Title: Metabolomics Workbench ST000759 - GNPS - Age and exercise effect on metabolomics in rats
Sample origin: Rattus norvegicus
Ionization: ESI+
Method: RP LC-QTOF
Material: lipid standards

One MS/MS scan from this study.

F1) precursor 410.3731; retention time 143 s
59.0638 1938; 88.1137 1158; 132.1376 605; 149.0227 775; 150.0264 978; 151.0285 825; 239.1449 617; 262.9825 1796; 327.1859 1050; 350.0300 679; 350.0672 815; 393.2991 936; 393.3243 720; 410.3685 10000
Low-mass fragments fit 132.1376 C7H18NO+.
